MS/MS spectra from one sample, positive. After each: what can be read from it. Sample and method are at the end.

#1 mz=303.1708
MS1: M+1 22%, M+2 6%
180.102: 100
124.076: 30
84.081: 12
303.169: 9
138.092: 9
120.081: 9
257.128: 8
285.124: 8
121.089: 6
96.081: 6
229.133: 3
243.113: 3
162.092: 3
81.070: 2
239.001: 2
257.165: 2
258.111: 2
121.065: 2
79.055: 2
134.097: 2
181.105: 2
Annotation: Ion formula probably C17H23N2O3+. Estimated probability 0.53. Observed at 193 s. Collision energy 40.
Peak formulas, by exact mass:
84.081 C5H10N+
96.081 C6H10N+
120.081 C8H10N+
124.076 C7H10NO+
138.092 C8H12NO+
180.102 C10H14NO2+
303.169 C17H23N2O3+ precursor

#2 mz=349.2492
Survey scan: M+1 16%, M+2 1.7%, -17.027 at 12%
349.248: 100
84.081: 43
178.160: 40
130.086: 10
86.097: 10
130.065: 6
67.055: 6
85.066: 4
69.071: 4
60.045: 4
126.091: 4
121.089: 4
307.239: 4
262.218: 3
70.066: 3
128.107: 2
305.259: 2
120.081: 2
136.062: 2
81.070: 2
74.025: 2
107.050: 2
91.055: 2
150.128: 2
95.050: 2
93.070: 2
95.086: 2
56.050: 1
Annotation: A weak lead: FA 14:4 amide of lysine, C20H32N2O3, [M+H]+. Estimated probability 0.50. Observed at 196 s. Collision energy 40.
Peak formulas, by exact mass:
60.045 C2H6NO+
67.055 C5H7+
69.071 C5H9+
70.066 C4H8N+
81.070 C6H9+
84.081 C5H10N+
85.066 C5H9O+
86.097 C5H12N+
120.081 C8H10N+
126.091 C7H12NO+
128.107 C7H14NO+
130.065 C9H8N+
130.086 C6H12NO2+
178.160 C12H20N+
262.218 C17H28NO+
305.259 C19H33N2O+
307.239 C18H31N2O2+
349.248 C20H33N2O3+ precursor

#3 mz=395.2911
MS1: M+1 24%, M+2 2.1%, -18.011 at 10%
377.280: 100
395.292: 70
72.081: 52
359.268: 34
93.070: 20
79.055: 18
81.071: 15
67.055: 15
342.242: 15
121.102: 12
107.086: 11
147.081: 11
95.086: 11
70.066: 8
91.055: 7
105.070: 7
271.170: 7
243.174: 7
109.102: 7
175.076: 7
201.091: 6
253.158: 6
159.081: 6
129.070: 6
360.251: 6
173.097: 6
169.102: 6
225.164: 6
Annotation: Ion formula probably C22H39N2O4+. Another ion of the same compound would help confirm this. Estimated probability 0.83. Observed at 196 s. Collision energy 40.
Peak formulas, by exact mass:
67.055 C5H7+
70.066 C4H8N+
72.081 C4H10N+
79.055 C6H7+
81.071 C6H9+
91.055 C7H7+
93.070 C7H9+
95.086 C7H11+
105.070 C8H9+
107.086 C8H11+
109.102 C8H13+
121.102 C9H13+
129.070 C10H9+
147.081 C10H11O+
159.081 C11H11O+
169.102 C13H13+
173.097 C12H13O+
175.076 C11H11O2+
201.091 C13H13O2+
342.242 C22H32NO2+
377.280 C22H37N2O3+
395.292 C22H39N2O4+ precursor

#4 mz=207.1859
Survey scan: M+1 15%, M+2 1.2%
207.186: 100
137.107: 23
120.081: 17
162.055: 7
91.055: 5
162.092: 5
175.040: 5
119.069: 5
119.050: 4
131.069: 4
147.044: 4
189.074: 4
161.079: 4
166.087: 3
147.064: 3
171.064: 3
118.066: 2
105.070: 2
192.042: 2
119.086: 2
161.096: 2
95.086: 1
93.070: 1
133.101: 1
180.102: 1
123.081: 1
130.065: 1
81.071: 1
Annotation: Ion formula probably C13H23N2+. This spectrum alone may not be enough to confirm it. Observed at 196 s. Collision energy 40.

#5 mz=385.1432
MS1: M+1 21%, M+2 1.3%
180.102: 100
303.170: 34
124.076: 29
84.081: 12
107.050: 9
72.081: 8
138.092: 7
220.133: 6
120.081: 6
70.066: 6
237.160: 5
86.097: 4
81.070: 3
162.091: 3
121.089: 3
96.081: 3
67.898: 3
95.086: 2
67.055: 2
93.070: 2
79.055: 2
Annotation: By mass alone: 124.076 C7H10NO+, 120.081 C8H10N+, 107.050 C7H7O+, 84.081 C5H10N+, 72.081 C4H10N+, 70.066 C4H8N+. No formula scored well. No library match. Observed at 198 s. Collision energy 40.

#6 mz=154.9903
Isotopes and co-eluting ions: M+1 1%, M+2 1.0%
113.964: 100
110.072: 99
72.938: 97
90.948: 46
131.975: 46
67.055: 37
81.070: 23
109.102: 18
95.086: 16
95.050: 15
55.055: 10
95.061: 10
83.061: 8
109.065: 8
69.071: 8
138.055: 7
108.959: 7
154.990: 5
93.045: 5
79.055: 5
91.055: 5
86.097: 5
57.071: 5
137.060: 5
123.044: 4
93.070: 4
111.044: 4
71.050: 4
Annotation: Probably not a sample metabolite as such: iron adduct ion, FeC4H7N2O+. Estimated probability 0.94. Observed at 198 s. Collision energy 40.

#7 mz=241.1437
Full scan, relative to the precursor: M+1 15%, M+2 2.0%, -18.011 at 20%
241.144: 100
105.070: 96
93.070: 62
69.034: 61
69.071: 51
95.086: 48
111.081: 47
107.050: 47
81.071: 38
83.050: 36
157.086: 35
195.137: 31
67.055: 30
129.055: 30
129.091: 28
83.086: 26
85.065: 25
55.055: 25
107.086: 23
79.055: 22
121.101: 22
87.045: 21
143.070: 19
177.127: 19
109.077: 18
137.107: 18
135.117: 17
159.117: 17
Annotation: Mass differences fit CH2O2 + H2O to 177.127, C6H10O4 to 95.086. By mass alone: 137.107 C8H13N2+, 135.117 C10H15+, 121.101 C9H13+, 111.081 C7H11O+, 109.077 C6H9N2+, 107.086 C8H11+, 107.050 C7H7O+, 105.070 C8H9+, 95.086 C7H11+, 93.070 C7H9+, 87.045 C4H7O2+, 85.065 C5H9O+, 83.086 C6H11+, 83.050 C5H7O+, 81.071 C6H9+, 79.055 C6H7+, 69.071 C5H9+, 69.034 C4H5O+, 67.055 C5H7+, 55.055 C4H7+. No formula scored well. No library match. Observed at 199 s. Collision energy 40.

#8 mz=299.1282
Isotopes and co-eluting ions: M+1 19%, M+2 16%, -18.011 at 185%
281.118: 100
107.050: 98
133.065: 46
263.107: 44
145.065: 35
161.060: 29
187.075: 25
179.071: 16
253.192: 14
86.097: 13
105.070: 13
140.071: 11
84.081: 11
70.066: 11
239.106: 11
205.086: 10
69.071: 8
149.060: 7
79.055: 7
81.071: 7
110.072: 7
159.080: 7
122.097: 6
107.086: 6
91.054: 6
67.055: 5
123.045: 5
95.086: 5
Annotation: Mass differences fit H2O to 281.118, 2 H2O to 263.107. By mass alone: 123.045 C7H7O2+, 122.097 C8H12N+, 107.086 C8H11+, 107.050 C7H7O+, 105.070 C8H9+, 95.086 C7H11+, 91.054 C7H7+, 86.097 C5H12N+, 84.081 C5H10N+, 81.071 C6H9+, 79.055 C6H7+, 70.066 C4H8N+, 69.071 C5H9+, 67.055 C5H7+. No formula scored well. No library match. Observed at 199 s. Collision energy 40.

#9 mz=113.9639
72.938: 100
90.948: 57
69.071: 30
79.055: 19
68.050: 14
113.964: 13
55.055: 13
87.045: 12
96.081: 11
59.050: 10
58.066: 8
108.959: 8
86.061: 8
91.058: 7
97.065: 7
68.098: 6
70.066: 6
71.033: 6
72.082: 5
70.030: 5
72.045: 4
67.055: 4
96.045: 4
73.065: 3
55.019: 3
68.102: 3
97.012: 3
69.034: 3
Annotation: Probably not a sample metabolite as such: iron adduct ion, FeC2H4NO+. Estimated probability 0.97. The spectrum may be mixed. Observed at 200 s. Collision energy 40.

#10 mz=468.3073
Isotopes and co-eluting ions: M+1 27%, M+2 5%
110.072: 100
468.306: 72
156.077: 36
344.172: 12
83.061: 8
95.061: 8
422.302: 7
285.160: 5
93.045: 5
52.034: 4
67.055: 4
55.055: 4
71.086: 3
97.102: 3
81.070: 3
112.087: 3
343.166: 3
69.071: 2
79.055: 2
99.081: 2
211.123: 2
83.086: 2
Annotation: Ion formula probably C24H42N3O6+. Another ion of the same compound would help confirm this. Estimated probability 0.89. Observed at 203 s. Collision energy 40.
Peak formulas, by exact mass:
67.055 C5H7+
83.061 C4H7N2+
93.045 C5H5N2+
95.061 C5H7N2+
110.072 C5H8N3+
156.077 C6H10N3O2+
422.302 C23H40N3O4+
468.306 C24H42N3O6+ precursor

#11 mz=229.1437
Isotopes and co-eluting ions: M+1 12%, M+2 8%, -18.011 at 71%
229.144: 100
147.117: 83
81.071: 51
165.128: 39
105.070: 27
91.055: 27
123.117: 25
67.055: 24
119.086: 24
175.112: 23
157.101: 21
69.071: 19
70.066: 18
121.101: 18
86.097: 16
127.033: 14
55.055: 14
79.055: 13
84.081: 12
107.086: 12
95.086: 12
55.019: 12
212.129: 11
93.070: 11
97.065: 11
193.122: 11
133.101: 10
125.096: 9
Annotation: Mass differences fit 2 H2O to 193.122, 3 H2O to 175.112, CH2O2 + H2O to 165.128. By mass alone: 123.117 C9H15+, 121.101 C9H13+, 107.086 C8H11+, 97.065 C6H9O+, 95.086 C7H11+, 93.070 C7H9+, 86.097 C5H12N+, 84.081 C5H10N+, 81.071 C6H9+, 79.055 C6H7+, 70.066 C4H8N+, 69.071 C5H9+, 67.055 C5H7+, 55.055 C4H7+, 55.019 C3H3O+. Possible markers: 86.097 (leucine or isoleucine immonium), 70.066 (proline immonium). No formula scored well. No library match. Observed at 203 s. Collision energy 40.

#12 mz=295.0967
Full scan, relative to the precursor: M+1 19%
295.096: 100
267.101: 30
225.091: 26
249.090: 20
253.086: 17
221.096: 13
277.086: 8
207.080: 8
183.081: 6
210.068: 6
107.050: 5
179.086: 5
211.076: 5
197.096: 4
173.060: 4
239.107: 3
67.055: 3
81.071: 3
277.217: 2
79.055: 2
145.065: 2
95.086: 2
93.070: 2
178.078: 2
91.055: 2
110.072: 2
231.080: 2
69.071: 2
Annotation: The ion is C18H15O4+. Estimated probability 1.00. Observed at 204 s. Collision energy 40.
Peak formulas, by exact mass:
67.055 C5H7+
79.055 C6H7+
81.071 C6H9+
91.055 C7H7+
93.070 C7H9+
107.050 C7H7O+
145.065 C10H9O+
173.060 C11H9O2+
179.086 C14H11+
183.081 C13H11O+
197.096 C14H13O+
210.068 C14H10O2+•
211.076 C14H11O2+
221.096 C16H13O+
225.091 C15H13O2+
231.080 C17H11O+
239.107 C16H15O2+
277.086 C18H13O3+
295.096 C18H15O4+ precursor

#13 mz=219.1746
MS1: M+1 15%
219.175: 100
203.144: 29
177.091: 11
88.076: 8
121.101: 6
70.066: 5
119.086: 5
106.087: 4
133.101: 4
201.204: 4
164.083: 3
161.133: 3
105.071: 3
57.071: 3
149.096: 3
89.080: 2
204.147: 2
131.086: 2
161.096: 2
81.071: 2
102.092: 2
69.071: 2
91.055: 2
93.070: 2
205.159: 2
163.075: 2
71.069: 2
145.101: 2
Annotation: By mass alone: 161.133 C12H17+, 145.101 C11H13+, 133.101 C10H13+, 131.086 C10H11+, 121.101 C9H13+, 119.086 C9H11+, 105.071 C8H9+, 93.070 C7H9+, 91.055 C7H7+, 81.071 C6H9+, 69.071 C5H9+, 57.071 C4H9+. No formula scored well. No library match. Observed at 204 s. Collision energy 40.

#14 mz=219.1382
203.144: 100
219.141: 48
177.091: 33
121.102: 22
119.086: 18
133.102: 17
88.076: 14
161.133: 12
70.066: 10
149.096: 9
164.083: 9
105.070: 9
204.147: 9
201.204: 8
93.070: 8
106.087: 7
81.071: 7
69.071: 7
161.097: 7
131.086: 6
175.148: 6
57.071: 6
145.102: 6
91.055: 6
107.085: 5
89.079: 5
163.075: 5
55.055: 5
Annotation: Mass differences fit C3H6 to 177.091. By mass alone: 161.133 C12H17+, 145.102 C11H13+, 133.102 C10H13+, 131.086 C10H11+, 121.102 C9H13+, 119.086 C9H11+, 105.070 C8H9+, 93.070 C7H9+, 91.055 C7H7+, 81.071 C6H9+, 70.066 C4H8N+, 69.071 C5H9+, 57.071 C4H9+. No formula scored well. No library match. The spectrum may be mixed. Observed at 205 s. Collision energy 40.

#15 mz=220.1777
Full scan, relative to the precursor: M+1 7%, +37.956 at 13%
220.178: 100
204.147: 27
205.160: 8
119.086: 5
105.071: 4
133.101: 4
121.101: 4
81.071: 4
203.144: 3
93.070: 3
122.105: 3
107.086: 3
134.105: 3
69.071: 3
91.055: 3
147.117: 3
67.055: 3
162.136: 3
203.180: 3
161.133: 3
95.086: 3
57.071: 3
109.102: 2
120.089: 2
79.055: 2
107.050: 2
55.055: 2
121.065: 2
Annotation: The ion is C15H23O+. The selected precursor is its M+1 isotope peak. Estimated probability 0.97. Observed at 206 s. Collision energy 40.

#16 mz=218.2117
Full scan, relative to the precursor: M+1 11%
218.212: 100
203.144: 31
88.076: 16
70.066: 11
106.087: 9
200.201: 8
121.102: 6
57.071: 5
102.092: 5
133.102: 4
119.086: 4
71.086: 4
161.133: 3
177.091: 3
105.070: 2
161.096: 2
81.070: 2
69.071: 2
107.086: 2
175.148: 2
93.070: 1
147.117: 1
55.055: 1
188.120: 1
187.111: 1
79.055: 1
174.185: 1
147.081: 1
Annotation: The ion is C12H28NO2+. Estimated probability 1.00. Observed at 207 s. Collision energy 40.
Peak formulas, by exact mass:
55.055 C4H7+
57.071 C4H9+
69.071 C5H9+
71.086 C5H11+
81.070 C6H9+
93.070 C7H9+
107.086 C8H11+
200.201 C12H26NO+
218.212 C12H28NO2+ precursor

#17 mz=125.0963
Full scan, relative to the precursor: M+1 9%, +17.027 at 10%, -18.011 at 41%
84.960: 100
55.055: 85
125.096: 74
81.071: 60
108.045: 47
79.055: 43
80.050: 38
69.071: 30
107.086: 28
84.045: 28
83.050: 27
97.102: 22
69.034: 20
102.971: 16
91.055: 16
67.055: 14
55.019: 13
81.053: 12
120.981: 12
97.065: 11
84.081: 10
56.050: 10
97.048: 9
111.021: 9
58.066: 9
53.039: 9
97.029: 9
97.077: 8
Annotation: Mass differences fit H2O to 107.086, CO to 97.102, C3H6 to 83.050, C2H6O to 79.055. By mass alone: 107.086 C8H11+, 97.102 C7H13+, 97.077 C5H9N2+, 97.065 C6H9O+, 84.081 C5H10N+, 83.050 C5H7O+, 81.071 C6H9+, 80.050 C5H6N+, 79.055 C6H7+, 69.071 C5H9+, 69.034 C4H5O+, 67.055 C5H7+, 58.066 C3H8N+, 56.050 C3H6N+, 55.055 C4H7+, 55.019 C3H3O+, 53.039 C4H5+. No formula scored well. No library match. Observed at 207 s. Collision energy 40.

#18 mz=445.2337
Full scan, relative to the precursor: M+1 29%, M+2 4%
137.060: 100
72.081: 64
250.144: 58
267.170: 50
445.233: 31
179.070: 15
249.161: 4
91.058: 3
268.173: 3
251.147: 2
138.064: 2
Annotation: Tentatively JBIR-94, COc1cc(CCC(=O)NCCCCNC(=O)CCc2ccc(O)c(OC)c2)ccc1O (C24H32N2O6, [M+H]+). Class: Phenols. Estimated probability 0.69. Observed at 209 s. Collision energy 40.
Ranked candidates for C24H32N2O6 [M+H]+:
JBIR-94, COc1cc(CCC(=O)NCCCCNC(=O)CCc2ccc(O)c(OC)c2)ccc1O (69%)
other (31%)
Peak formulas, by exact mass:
72.081 C4H10N+
137.060 C8H9O2+
250.144 C14H20NO3+
267.170 C14H23N2O3+
445.233 C24H33N2O6+ precursor

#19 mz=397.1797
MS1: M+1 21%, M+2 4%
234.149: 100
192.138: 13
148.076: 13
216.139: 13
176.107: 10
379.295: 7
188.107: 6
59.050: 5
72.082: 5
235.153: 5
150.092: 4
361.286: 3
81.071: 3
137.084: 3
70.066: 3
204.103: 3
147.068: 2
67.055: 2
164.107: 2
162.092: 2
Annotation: Ion formula probably C19H29N2O5S+. Estimated probability 0.56. Observed at 210 s. Collision energy 40.
Peak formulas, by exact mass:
59.050 C3H7O+
72.082 C4H10N+
148.076 C9H10NO+
176.107 C11H14NO+
188.107 C12H14NO+
216.139 C14H18NO+
234.149 C14H20NO2+

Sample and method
Organism or sample type: Mus musculus
Instrument: ABI Sciex 5600 TripleTOF
Treatment: ovariectomy plus saline injection
Material: Feces
Run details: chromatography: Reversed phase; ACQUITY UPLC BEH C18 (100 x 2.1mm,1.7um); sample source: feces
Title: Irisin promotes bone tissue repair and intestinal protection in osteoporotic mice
